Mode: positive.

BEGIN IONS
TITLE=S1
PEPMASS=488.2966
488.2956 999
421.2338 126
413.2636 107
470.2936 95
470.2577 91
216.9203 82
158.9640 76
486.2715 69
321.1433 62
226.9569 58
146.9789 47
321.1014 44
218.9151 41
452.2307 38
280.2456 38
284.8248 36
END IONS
Ion formula probably C26H43NNaO6+. RT 9.3 min.

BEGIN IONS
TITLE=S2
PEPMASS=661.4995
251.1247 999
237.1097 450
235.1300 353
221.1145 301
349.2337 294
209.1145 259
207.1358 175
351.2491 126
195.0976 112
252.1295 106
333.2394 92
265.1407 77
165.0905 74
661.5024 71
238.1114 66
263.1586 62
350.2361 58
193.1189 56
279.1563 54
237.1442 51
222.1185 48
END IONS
Ranked ion formulas (unconfirmed): C35H69N2O9+ (score 0.11, explains 92%). RT 9.4 min.

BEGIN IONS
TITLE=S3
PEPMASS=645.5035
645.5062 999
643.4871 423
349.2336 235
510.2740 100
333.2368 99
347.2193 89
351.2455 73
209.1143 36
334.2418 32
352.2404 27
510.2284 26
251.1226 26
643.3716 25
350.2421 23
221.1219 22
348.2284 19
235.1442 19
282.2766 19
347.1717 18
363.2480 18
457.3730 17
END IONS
Ion formula probably C38H70NaO6+. This scan alone may not settle the call. RT 9.4 min.

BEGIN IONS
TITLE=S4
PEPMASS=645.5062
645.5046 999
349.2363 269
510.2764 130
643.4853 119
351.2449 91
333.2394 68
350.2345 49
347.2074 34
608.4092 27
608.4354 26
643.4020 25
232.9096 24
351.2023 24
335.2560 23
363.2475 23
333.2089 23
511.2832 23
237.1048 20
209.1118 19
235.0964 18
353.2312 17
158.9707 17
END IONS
Ion formula probably C38H70NaO6+. This scan alone may not settle the call. RT 9.4 min.

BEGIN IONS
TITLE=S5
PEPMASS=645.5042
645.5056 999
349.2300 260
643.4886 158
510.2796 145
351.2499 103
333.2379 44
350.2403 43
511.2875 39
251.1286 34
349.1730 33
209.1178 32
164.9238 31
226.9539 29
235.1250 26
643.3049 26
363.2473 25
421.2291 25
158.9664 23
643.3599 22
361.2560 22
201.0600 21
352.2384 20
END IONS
Ion formula probably C38H70NaO6+. This scan alone may not settle the call. RT 9.5 min.

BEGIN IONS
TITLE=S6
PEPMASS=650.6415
264.2668 999 C18H34N+
282.2747 198
265.2702 197
252.2681 118 C17H34N+
647.5109 74
253.2693 46
648.5243 45
283.2794 40
END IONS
A weak lead: Cer 42:1;O2, C42H83NO3, [M+H]+. This scan alone may not settle the call. (p = 0.67). RT 9.5 min.

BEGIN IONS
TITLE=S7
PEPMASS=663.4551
495.2669 999 C30H40O4P+
551.3278 467 C34H48O4P+
439.2039 342 C26H32O4P+
496.2634 338
607.3905 270 C38H56O4P+
552.3300 205
440.2067 103
383.1300 95
608.3917 67
497.2608 54
327.0682 49
553.3441 49 C34H50O4P+
384.1482 47
495.1488 43
END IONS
Likely Tris(2,4-di-tert-butylphenyl)phosphate, CC(C)(C)c1ccc(OP(=O)(Oc2ccc(C(C)(C)C)cc2C(C)(C)C)Oc2ccc(C(C)(C)C)cc2C(C)(C)C)c(C(C)(C)C)c1 (C42H63O4P, [M+H]+). Class: Organic phosphoric acids and derivatives. (p = 0.82). RT 9.9 min.
Chance of each structure for C42H63O4P [M+H]+: Tris(2,4-di-tert-butylphenyl)phosphate, CC(C)(C)c1ccc(OP(=O)(Oc2ccc(C(C)(C)C)cc2C(C)(C)C)Oc2ccc(C(C)(C)C)cc2C(C)(C)C)c(C(C)(C)C)c1 (0.82); none of these (0.18)

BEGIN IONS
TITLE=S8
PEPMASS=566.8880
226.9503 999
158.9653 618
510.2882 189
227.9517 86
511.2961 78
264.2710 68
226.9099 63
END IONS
Likely inorganic or metal-containing ion. (p = 0.80). RT 10.0 min.

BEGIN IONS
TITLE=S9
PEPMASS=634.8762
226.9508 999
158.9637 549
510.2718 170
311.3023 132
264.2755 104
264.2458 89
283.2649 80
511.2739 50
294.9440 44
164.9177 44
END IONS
Likely inorganic or metal-containing ion. (p = 0.80). RT 10.0 min.

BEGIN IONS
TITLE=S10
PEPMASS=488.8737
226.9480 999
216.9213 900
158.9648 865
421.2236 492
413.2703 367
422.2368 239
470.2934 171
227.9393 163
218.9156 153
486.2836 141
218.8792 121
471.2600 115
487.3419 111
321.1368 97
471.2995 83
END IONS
Likely inorganic or metal-containing ion. (p = 0.80). RT 10.0 min.

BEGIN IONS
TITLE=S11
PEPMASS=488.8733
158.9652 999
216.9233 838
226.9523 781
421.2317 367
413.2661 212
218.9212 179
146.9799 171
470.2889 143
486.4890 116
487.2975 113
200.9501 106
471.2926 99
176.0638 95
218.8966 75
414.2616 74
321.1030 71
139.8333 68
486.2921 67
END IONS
Likely inorganic or metal-containing ion. (p = 0.80). RT 10.1 min.

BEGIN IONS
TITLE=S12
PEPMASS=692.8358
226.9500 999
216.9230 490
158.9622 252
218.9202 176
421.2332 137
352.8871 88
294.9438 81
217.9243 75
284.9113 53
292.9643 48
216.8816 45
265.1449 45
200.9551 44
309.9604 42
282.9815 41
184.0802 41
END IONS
Likely inorganic or metal-containing ion. (p = 0.80). RT 10.2 min.

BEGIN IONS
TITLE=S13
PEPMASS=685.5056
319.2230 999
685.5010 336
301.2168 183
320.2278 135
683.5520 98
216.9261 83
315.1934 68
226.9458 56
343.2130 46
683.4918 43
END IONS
Likely inorganic or metal-containing ion. This scan alone may not settle the call. (p = 0.52). RT 10.4 min.

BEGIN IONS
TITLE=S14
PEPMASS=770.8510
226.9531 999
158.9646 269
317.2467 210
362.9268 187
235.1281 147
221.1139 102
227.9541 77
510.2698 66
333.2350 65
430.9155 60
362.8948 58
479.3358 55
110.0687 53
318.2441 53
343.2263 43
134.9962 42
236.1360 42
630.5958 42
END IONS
Probably not a sample metabolite as such: salt cluster ion, C11H7O18F6Na10+. (p = 0.90). RT 10.5 min.

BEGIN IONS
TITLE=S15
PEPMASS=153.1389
153.1389 999 C9H17N2+ (precursor)
125.1065 115 C7H13N2+
111.0930 56
96.0788 27
END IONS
Composition C9H17N2+; not identified further. Class: Azepanes. This scan alone may not settle the call. (p = 0.97). RT 10.5 min.

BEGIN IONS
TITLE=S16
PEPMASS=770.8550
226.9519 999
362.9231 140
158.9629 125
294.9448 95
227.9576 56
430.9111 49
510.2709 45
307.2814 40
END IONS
Probably not a sample metabolite as such: salt cluster ion, C11H7O18F6Na10+. This scan alone may not settle the call. (p = 0.78). RT 10.6 min.

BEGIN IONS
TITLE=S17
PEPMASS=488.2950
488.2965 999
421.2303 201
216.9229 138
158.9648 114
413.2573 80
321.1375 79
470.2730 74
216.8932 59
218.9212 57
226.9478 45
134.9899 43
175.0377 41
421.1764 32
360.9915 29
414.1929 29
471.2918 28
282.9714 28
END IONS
Ion formula probably C26H43NNaO6+. This scan alone may not settle the call. RT 10.6 min.

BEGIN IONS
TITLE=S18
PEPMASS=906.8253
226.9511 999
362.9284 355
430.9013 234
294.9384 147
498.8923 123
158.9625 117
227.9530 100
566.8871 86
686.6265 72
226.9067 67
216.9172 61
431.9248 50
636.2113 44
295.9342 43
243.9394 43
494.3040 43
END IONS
Probably not a sample metabolite as such: salt cluster ion, C13H9O22F6Na12+. This scan alone may not settle the call. (p = 0.79). RT 10.7 min.

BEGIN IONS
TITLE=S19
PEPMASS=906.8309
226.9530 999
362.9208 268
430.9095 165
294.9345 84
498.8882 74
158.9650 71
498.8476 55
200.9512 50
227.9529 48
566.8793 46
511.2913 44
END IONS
Probably not a sample metabolite as such: salt cluster ion, C13H13O26Na14+. This scan alone may not settle the call. (p = 0.82). RT 10.7 min.

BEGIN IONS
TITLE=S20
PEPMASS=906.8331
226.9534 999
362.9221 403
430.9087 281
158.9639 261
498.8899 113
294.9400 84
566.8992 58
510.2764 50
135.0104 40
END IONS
Probably not a sample metabolite as such: salt cluster ion, C13H9O22F6Na12+. This scan alone may not settle the call. (p = 0.56). RT 10.8 min.

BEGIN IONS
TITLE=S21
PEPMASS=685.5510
317.2074 999 C18H30NaO3+
685.5511 384 C45H74NaO3+ (precursor)
318.2113 196
END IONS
Ion C45H74NaO3+, likely [M+Na]+ of C45H74O3; structure open. Class: Steroids and steroid derivatives. (p = 0.82). RT 10.9 min.

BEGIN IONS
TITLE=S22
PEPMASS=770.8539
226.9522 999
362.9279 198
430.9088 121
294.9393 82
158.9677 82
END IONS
Probably not a sample metabolite as such: salt cluster ion, C11H7O18F6Na10+. This scan alone may not settle the call. (p = 0.87). RT 11.0 min.

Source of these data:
Source given for the study: animalia
Acquired on: maXis
Preparation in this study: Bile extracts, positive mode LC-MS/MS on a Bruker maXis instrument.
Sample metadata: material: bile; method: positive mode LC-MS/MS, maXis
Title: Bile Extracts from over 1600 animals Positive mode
